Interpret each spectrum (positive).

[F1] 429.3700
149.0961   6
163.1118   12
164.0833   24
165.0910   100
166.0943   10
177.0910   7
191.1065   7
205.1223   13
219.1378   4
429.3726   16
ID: Ion C29H49O2+, likely [M+H]+ of C29H48O2; structure open. Likely class: Prenol lipids. RT = 426 s.
Structure candidates for C29H48O2 [M+H]+, most likely first: C=C(C)CCCC(C)CCCC(C)CCCC1(C)CCc2c(C)c(O)c(C)c(C)c2O1: 30% | C=C(C)C(CCC(C)CCCC(C)C)CCC1(C)CCc2c(C)c(O)c(C)c(C)c2O1: 3% | other: 67%
Annotated peaks: 429.3726 C29H49O2+ precursor | 205.1223 C13H17O2+ | 191.1065 C12H15O2+ | 177.0910 C11H13O2+ | 165.0910 C10H13O2+ | 164.0833 C10H12O2+• | 163.1118 C11H15O+ | 149.0961 C10H13O+

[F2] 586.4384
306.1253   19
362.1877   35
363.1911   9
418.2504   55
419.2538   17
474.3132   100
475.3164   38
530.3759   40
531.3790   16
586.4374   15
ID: Ion C36H61NO3P+, likely [M+H]+ of C36H60NO3P; structure open. Likely class: Benzene and substituted derivatives. RT = 429 s.
Structure candidates for C36H60NO3P [M+H]+, most likely first: CCCCN(CCCC)P(=O)(Oc1ccc(C(C)(C)C)cc1C(C)(C)C)Oc1ccc(C(C)(C)C)cc1C(C)(C)C (in silico): 11% | CC(C)(C)c1cc(C(C)(C)C)c(OP(N)(=O)Oc2c(C(C)(C)C)cc(C(C)(C)C)cc2C(C)(C)C)c(C(C)(C)C)c1 (in silico): 3% | other: 86%
Annotated peaks: 586.4374 C36H61NO3P+ precursor | 530.3759 C32H53NO3P+ (loss of C4H8) | 474.3132 C28H45NO3P+ | 418.2504 C24H37NO3P+ | 362.1877 C20H29NO3P+ | 306.1253 C16H21NO3P+

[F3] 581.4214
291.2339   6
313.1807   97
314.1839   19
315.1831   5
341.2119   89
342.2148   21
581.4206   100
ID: Best ion formula, uncertain: C37H57O5+. This scan alone may not settle the call. RT = 429 s.
Annotated peaks: 581.4206 C37H57O5+ precursor | 341.2119 C22H29O3+ | 313.1807 C20H25O3+

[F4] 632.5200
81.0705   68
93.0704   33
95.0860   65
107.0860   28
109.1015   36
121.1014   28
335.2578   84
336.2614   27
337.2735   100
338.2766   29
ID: Small ions: 121.1014 C9H13+, 109.1015 C8H13+, 107.0860 C8H11+, 95.0860 C7H11+, 93.0704 C7H9+, 81.0705 C6H9+. Tentative formulas, best first: C34H70N3O7+ (score 0.09, explains 91%). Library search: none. RT = 429 s

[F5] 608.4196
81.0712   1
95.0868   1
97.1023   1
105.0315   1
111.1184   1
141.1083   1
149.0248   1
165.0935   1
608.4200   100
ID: Best ion formula, uncertain: C36H60NNaO3P+. Another ion of the same compound would help confirm this. RT = 430 s

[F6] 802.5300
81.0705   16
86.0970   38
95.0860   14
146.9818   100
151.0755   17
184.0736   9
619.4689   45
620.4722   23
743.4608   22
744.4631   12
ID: Small ions: 95.0860 C7H11+, 86.0970 C5H12N+, 81.0705 C6H9+. No confident formula. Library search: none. RT = 431 s

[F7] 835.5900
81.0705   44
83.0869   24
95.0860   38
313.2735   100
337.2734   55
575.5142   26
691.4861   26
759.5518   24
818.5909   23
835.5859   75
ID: Small ions: 95.0860 C7H11+, 81.0705 C6H9+. No confident formula. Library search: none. RT = 433 s

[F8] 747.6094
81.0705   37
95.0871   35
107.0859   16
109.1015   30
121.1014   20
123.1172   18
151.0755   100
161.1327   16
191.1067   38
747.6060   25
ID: Small ions: 161.1327 C12H17+, 123.1172 C9H15+, 121.1014 C9H13+, 109.1015 C8H13+, 107.0859 C8H11+, 81.0705 C6H9+. No confident formula. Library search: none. RT = 434 s

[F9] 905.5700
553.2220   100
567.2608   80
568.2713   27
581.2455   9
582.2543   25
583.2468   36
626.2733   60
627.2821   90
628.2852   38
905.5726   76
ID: Best ion formula, uncertain: C55H75N4O7+. The selected precursor is its M+2 isotope peak. RT = 434 s

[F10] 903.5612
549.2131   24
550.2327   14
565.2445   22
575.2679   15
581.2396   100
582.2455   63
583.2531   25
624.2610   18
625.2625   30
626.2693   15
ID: Ion C55H75N4O7+, likely [M+H]+ of C55H74N4O7; structure open. Likely class: Tetrapyrroles and derivatives. This scan alone may not settle the call. RT = 436 s.
Structure candidates for C55H74N4O7 [M+H]+, most likely first: C=Cc1c(C)c2cc3nc(c4c5nc(cc6[nH]c(cc1[nH]2)c(C)c6CC)C(C)=C5C(=O)OC4(O)C(=O)OC)C(CCC(=O)OCC=C(C)CCCC(C)CCCC(C)CCCC(C)C)C3C: 13% | other: 87%
Annotated peaks: 624.2610 C35H36N4O7+• | 582.2455 C33H34N4O6+• | 581.2396 C33H33N4O6+ | 575.2679 C35H35N4O4+ | 565.2445 C33H33N4O5+ | 550.2327 C33H32N3O5+ | 549.2131 C32H29N4O5+

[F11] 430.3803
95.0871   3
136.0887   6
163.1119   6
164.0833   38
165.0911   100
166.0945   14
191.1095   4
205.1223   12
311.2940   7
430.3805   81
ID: Small ions: 163.1119 C11H15O+. Tentative formulas, best first: C25H53NO2P+ (score 0.11, explains 56%). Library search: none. RT = 439 s

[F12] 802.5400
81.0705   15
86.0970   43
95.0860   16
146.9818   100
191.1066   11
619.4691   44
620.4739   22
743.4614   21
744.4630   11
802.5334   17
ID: Probably PC 36:5, C44H78NO8P, as [M+Na]+. This scan alone may not settle the call. RT = 439 s.
Annotated peaks: 802.5334 C44H78NNaO8P+ precursor | 743.4614 C41H69NaO8P+ (loss of C3H9N) | 191.1066 C12H15O2+ | 146.9818 C2H5NaO4P+ | 95.0860 C7H11+ | 86.0970 C5H12N+ | 81.0705 C6H9+

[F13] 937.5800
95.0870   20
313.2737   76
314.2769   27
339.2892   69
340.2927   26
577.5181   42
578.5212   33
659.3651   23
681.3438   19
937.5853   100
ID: No confident formula. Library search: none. RT = 439 s

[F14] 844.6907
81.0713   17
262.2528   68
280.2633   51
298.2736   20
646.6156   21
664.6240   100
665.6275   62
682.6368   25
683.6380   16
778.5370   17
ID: Tentatively the lipid HexCer 42:1;O4 (C48H93NO10, [M+H]+). RT = 442 s.
Annotated peaks: 682.6368 C42H84NO5+ | 664.6240 C42H82NO4+ | 646.6156 C42H80NO3+ | 298.2736 C18H36NO2+ | 280.2633 C18H34NO+ | 262.2528 C18H32N+

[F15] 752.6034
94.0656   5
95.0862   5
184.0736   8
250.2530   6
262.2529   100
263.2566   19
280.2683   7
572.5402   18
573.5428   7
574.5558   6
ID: Tentatively the lipid HexCer 38:3;O2 (C44H81NO8, [M+H]+). RT = 446 s.
Annotated peaks: 574.5558 C38H72NO2+ | 572.5402 C38H70NO2+ | 262.2529 C18H32N+ | 250.2530 C17H32N+ | 95.0862 C7H11+ | 94.0656 C6H8N+

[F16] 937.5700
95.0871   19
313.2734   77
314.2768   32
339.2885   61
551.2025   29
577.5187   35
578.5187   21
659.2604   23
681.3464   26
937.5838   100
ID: No confident formula. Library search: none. RT = 447 s

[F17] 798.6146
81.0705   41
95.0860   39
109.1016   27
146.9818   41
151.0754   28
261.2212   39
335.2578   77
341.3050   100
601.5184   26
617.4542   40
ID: Tentatively the lipid SM 39:5;O3 (C44H81N2O7P, [M+NH4]+). Another ion of the same compound would help confirm this. RT = 447 s.
Annotated peaks: 617.4542 C34H66O7P+ | 341.3050 C21H41O3+ | 335.2578 C21H35O3+ | 261.2212 C18H29O+ | 151.0754 C9H11O2+ | 109.1016 C8H13+ | 95.0860 C7H11+ | 81.0705 C6H9+

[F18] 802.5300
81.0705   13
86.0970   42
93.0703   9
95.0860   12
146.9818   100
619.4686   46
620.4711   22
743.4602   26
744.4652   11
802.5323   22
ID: Losses from the precursor: C3H9N to 743.4602. Small ions: 95.0860 C7H11+, 93.0703 C7H9+, 86.0970 C5H12N+, 81.0705 C6H9+. No confident formula. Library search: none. RT = 453 s

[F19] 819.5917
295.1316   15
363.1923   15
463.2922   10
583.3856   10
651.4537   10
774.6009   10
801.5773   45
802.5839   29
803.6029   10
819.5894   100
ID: Best ion formula, uncertain: C53H80NaO5+. RT = 454 s

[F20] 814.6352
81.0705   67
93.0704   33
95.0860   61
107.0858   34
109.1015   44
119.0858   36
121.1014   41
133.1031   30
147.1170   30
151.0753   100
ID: Small ions: 147.1170 C11H15+, 121.1014 C9H13+, 119.0858 C9H11+, 109.1015 C8H13+, 107.0858 C8H11+, 95.0860 C7H11+, 93.0704 C7H9+, 81.0705 C6H9+. No confident formula. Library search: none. RT = 454 s

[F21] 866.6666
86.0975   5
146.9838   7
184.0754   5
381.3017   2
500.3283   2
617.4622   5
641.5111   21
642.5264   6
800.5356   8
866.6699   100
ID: Best ion formula, uncertain: C48H93NNaO10+. This scan alone may not settle the call. RT = 454 s

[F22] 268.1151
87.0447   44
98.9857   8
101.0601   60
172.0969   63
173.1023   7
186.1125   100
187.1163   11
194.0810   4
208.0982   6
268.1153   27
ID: Ion C11H19NNaO5+, likely [M+Na]+ of C11H19NO5; structure open. Likely class: Carboxylic acids and derivatives. Another ion of the same compound would help confirm this. RT = 455 s.
Annotated peaks: 268.1153 C11H19NNaO5+ precursor | 186.1125 C9H16NO3+ (loss of C2H3NaO2) | 172.0969 C8H14NO3+ (loss of C3H5NaO2) | 101.0601 C5H9O2+ | 87.0447 C4H7O2+

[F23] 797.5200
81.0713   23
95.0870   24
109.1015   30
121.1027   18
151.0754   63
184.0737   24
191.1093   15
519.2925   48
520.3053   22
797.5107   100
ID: Small ions: 109.1015 C8H13+. No confident formula. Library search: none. RT = 461 s

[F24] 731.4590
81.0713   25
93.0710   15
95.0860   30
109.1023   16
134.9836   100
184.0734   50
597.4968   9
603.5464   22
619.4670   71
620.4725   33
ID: Small ions: 95.0860 C7H11+. No confident formula. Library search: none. RT = 463 s

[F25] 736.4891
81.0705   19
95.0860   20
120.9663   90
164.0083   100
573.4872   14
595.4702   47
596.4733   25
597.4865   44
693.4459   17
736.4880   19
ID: Ion C39H72NNaO8P+, likely [M+Na]+ of C39H72NO8P; structure open. Likely class: Glycerophospholipids. RT = 465 s.
Annotated peaks: 736.4880 C39H72NNaO8P+ precursor | 693.4459 C37H67NaO8P+ (loss of C2H5N) | 595.4702 C37H64NaO4+ | 164.0083 C2H8NNaO4P+ | 95.0860 C7H11+ | 81.0705 C6H9+

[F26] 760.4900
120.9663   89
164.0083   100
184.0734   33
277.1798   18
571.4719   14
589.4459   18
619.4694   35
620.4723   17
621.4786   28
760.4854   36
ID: Best ion formula, uncertain: C41H72NNaO8P+. Likely class: Glycerophospholipids. RT = 465 s.
Annotated peaks: 760.4854 C41H72NNaO8P+ precursor | 619.4694 C39H64NaO4+ | 277.1798 C17H25O3+ | 164.0083 C2H8NNaO4P+

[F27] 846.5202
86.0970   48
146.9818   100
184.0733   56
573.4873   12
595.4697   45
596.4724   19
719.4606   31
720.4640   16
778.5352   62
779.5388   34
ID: Small ions: 86.0970 C5H12N+. No confident formula. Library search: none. RT = 466 s

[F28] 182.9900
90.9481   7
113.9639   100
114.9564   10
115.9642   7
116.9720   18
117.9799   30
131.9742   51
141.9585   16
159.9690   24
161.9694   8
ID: Likely inorganic or metal-containing ion. RT = 467 s

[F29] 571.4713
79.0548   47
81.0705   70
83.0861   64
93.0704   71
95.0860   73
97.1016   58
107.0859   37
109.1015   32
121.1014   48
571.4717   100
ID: Best ion formula, uncertain: C37H63O4+. RT = 468 s.
Annotated peaks: 571.4717 C37H63O4+ precursor | 121.1014 C9H13+ | 109.1015 C8H13+ | 107.0859 C8H11+ | 97.1016 C7H13+ | 95.0860 C7H11+ | 93.0704 C7H9+ | 83.0861 C6H11+ | 81.0705 C6H9+ | 79.0548 C6H7+

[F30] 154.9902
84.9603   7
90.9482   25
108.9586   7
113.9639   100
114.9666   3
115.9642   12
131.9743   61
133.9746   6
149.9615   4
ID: Likely inorganic or metal-containing ion. RT = 468 s

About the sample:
Species: Zea mays
Instrument: Q-Exactive
Study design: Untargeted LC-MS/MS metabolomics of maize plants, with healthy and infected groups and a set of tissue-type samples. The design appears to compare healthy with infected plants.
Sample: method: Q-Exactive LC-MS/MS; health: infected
Dataset: 3D-Maize I
